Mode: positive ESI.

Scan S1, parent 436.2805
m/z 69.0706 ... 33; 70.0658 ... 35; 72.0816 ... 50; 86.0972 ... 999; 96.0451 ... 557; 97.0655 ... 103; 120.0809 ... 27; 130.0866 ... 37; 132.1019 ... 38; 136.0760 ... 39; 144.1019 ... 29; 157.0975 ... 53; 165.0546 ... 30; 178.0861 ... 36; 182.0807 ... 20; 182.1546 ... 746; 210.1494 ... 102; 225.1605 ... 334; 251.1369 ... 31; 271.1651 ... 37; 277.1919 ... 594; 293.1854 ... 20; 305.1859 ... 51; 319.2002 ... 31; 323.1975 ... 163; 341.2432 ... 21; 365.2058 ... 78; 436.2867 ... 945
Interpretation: Fragments with one fitting formula: 97.0655 C6H9O+, 96.0451 C5H6NO+, 86.0972 C5H12N+. Possible markers: 86.0972 (leucine or isoleucine immonium). Formula candidates: C23H38N3O5+ 0.61. The first would be C23H37N3O5 as [M+H]+. Retention 9.6 min.

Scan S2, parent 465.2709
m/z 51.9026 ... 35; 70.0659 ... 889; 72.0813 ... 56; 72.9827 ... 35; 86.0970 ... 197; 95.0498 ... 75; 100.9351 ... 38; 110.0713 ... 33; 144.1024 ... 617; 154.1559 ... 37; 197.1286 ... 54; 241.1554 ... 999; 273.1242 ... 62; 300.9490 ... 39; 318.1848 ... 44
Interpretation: Fragments with one fitting formula: 144.1024 C7H14NO2+, 86.0970 C5H12N+, 70.0659 C4H8N+. Possible markers: 86.0970 (leucine or isoleucine immonium), 70.0659 (proline immonium). Formula candidates: C23H37N4O6+ 0.15. Retention 9.6 min.

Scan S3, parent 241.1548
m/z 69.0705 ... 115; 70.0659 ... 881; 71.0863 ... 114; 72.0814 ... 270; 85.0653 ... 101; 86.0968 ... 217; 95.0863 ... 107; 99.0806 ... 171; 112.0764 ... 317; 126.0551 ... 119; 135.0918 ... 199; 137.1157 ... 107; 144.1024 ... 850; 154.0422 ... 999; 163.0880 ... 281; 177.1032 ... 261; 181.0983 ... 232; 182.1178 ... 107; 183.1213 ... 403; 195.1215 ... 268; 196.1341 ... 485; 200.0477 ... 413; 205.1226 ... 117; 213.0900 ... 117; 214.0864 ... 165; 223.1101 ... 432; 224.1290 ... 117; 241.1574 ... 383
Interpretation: Precursor loses NH3 to 224.1290, CH3NO to 196.1341. Fragments: 144.1024 C7H14NO2+, 70.0659 C4H8N+. Likely formula C12H20N2O3 ([M+H]+, ion C12H21N2O3+). Confidence 0.85. Retention 9.6 min.

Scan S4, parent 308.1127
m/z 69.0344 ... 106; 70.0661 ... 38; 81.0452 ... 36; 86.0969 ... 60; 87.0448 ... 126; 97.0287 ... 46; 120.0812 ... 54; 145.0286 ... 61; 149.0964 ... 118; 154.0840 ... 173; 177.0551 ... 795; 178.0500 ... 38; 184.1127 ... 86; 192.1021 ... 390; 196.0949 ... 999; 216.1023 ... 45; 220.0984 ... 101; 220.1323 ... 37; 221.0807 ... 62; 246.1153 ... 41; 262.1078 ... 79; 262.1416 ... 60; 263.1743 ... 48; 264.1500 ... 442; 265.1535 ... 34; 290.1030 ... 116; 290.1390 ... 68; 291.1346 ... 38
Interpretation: Precursor loses H2O to 290.1030. Likely formula C15H17NO6 ([M+H]+, ion C15H18NO6+). Confidence 0.85. Retention 9.6 min.

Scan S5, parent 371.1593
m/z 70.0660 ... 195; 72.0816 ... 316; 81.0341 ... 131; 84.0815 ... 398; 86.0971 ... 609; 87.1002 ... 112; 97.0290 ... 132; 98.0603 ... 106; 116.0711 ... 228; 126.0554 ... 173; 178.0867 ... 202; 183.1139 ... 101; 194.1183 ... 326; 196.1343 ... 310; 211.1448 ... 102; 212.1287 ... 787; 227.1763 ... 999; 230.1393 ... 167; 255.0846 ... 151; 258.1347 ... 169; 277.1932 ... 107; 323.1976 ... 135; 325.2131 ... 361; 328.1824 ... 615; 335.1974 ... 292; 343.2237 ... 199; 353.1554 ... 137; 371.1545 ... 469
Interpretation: Tentative composition C20H23N2O5+. This scan alone may not settle the call. Confidence 0.71. Retention 9.6 min.

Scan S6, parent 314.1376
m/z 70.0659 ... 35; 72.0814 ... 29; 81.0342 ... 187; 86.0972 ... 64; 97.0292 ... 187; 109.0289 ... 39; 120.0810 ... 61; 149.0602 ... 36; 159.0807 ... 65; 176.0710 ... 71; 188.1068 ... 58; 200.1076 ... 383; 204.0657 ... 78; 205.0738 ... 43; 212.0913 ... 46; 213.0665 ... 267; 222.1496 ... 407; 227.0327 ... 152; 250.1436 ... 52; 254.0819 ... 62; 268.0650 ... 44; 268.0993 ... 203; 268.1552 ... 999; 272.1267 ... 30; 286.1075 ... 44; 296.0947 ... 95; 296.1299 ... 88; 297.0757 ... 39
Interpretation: Fragments with one fitting formula: 159.0807 C11H11O+, 97.0292 C5H5O2+, 81.0342 C5H5O+. Retention 9.6 min.

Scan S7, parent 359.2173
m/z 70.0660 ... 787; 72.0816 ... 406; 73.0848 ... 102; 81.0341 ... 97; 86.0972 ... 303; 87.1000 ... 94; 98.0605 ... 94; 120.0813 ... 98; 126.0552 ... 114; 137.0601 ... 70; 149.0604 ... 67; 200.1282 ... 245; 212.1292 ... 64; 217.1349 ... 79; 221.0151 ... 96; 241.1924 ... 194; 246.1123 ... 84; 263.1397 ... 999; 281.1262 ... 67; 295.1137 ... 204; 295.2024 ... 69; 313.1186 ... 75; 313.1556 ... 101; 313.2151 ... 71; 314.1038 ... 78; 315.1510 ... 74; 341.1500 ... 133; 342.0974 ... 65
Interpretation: Tentative composition C17H31N2O6+. Confidence 0.59. Retention 9.6 min.

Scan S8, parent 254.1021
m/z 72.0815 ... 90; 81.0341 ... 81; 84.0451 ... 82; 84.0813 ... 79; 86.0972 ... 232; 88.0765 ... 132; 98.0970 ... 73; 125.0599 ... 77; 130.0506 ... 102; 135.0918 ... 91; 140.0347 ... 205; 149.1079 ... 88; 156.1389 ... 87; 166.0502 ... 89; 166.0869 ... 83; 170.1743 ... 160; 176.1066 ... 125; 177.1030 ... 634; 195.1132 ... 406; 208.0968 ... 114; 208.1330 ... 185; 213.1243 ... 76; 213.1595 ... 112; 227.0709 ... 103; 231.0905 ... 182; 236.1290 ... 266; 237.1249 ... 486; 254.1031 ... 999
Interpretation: Precursor loses CH2O2 to 208.0968, C5H7NO3 to 125.0599. The ion is C12H16NO5+. This ion alone may not settle the call. Retention 9.6 min.

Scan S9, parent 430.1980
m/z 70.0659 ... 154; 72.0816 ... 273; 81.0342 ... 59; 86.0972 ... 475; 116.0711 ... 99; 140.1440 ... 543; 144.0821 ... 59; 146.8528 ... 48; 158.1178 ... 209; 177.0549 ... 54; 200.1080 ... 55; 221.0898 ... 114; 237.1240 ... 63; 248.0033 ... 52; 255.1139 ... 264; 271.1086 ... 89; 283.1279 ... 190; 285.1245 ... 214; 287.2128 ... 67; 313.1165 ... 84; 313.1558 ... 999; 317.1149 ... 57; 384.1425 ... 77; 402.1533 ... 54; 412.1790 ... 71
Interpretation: Fragments with one fitting formula: 140.1440 C9H18N+, 86.0972 C5H12N+, 72.0816 C4H10N+. Possible markers: 86.0972 (leucine or isoleucine immonium). Retention 9.6 min.

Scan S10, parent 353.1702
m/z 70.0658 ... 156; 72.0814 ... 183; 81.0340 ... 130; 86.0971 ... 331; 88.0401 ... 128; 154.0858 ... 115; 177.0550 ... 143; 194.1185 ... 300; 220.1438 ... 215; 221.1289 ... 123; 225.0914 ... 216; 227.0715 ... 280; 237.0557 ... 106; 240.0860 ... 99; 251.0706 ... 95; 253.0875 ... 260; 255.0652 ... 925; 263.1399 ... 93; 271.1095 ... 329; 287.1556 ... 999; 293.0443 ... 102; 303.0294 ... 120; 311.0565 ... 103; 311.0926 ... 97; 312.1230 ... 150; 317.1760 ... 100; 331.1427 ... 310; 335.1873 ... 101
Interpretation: Precursor loses C5H8O4 to 221.1289. Fragments with one fitting formula: 86.0971 C5H12N+, 72.0814 C4H10N+, 70.0658 C4H8N+. Possible markers: 86.0971 (leucine or isoleucine immonium), 70.0658 (proline immonium). Retention 9.6 min.

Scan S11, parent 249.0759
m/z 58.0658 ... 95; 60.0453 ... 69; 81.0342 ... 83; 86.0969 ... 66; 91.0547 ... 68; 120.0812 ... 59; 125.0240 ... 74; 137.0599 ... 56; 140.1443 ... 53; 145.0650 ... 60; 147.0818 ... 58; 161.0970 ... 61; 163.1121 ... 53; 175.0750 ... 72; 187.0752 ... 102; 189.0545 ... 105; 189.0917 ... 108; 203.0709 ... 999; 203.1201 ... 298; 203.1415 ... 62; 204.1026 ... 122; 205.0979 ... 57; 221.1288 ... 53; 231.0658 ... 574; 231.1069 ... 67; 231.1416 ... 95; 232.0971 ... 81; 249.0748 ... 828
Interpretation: Precursor loses H2O to 231.0658, CH2O2 to 203.0709. Formula candidates: C13H13O5+ 0.93. The first would be C13H12O5 as [M+H]+. Under C13H13O5+: fragment formulas: 231.0658 C13H11O4+, 203.0709 C12H11O3+. Retention 9.6 min.

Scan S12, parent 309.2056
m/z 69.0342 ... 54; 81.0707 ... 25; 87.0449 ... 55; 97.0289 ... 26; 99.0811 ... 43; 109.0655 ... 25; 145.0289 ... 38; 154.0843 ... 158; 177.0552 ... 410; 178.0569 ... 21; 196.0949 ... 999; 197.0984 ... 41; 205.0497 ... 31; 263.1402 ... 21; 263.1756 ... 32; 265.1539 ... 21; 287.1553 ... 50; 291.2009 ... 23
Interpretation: Fragments with one fitting formula: 87.0449 C4H7O2+, 69.0342 C4H5O+. Retention 9.6 min.

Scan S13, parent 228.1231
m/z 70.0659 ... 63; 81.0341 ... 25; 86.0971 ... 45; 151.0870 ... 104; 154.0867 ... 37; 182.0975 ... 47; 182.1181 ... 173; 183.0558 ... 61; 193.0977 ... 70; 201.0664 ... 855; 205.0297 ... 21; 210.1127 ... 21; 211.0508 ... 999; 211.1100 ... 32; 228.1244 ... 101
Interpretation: Precursor loses CH2O2 to 182.1181. Fragments: 182.1181 C10H16NO2+, 70.0659 C4H8N+. Tentative composition C11H18NO4+. Much of the strong signal is not assigned to this ion. Retention 9.6 min.

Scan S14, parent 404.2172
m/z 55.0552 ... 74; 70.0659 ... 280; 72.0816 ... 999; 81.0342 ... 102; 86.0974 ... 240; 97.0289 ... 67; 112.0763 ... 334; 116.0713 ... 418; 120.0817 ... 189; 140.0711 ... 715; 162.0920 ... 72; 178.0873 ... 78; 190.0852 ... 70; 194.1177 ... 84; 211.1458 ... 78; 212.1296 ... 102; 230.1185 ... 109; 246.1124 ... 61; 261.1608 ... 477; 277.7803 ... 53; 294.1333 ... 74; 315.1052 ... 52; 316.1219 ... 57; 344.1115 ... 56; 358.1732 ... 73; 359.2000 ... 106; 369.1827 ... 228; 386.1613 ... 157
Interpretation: Precursor loses H2O + NH3 to 369.1827. Fragment formulas: 140.0711 C7H10NO2+, 72.0816 C4H10N+. Likely formula C21H29N3O5 ([M+H]+, ion C21H30N3O5+). Confidence 0.81. Retention 9.6 min.

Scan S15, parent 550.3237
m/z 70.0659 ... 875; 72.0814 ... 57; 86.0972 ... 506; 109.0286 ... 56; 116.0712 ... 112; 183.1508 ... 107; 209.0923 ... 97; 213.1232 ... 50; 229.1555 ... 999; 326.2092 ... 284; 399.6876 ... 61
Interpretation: Fragments with one fitting formula: 116.0712 C5H10NO2+, 86.0972 C5H12N+, 70.0659 C4H8N+. Possible markers: 86.0972 (leucine or isoleucine immonium), 70.0659 (proline immonium). Retention 9.6 min.

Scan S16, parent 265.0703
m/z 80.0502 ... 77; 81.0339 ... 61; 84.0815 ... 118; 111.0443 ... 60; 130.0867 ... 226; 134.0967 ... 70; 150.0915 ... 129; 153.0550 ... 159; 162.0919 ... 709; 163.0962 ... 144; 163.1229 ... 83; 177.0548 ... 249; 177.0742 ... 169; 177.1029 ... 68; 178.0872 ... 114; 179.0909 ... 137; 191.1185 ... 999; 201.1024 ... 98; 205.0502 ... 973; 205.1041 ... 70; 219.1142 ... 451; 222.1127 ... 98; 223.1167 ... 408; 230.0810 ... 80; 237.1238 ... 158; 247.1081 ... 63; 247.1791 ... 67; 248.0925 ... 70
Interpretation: Precursor loses C2H4O2 to 205.0502. Fragments with one fitting formula: 153.0550 C8H9O3+, 130.0867 C6H12NO2+, 84.0815 C5H10N+. Retention 9.6 min.

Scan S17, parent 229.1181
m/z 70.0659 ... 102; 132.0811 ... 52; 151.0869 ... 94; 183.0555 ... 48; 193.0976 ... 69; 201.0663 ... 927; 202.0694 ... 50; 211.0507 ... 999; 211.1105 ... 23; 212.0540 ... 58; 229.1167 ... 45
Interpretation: The ion is C10H17N2O4+. This scan alone may not settle the call. Retention 9.6 min.

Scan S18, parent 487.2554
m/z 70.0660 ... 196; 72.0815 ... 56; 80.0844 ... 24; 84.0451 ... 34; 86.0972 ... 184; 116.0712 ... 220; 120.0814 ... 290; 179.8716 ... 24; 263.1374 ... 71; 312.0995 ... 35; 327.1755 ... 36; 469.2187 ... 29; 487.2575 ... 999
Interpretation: Fragments: 120.0814 C8H10N+, 116.0712 C5H10NO2+, 86.0972 C5H12N+, 70.0660 C4H8N+. Likely formula C25H34N4O6 ([M+H]+, ion C25H35N4O6+). Confidence 0.84. Retention 9.6 min.

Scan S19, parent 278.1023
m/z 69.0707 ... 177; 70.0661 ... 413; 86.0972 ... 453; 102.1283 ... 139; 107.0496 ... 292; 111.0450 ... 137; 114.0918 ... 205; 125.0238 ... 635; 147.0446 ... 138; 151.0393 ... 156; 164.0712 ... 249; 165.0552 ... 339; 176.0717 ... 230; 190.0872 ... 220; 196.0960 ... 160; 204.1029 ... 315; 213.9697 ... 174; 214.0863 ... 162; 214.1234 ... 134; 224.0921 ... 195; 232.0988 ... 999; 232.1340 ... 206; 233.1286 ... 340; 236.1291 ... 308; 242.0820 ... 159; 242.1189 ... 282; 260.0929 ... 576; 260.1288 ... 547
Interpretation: Precursor loses H2O to 260.0929, CH2O2 to 232.0988, CH2O2 + H2O to 214.0863, C2H2O3 to 204.1029. Likely formula C14H15NO5 ([M+H]+, ion C14H16NO5+). Confidence 0.83. Retention 9.6 min.
Ranked candidates for C14H15NO5 [M+H]+: O=C(O)C(Cc1ccc(O)c(O)c1)NCc1ccco1 0.08; O=C(O)C=CC=CC(=O)NCCc1ccc(O)c(O)c1 (in silico) 0.05; other 0.87

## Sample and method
Source given for the study: cereal vinegar sediment (food)
Instrument: Q Exactive HF-X
Sample metadata: material: cereal vinegar sediment; method: positive mode, HSS T3, Q Exactive HF-X; extract: 80% methanol
Title: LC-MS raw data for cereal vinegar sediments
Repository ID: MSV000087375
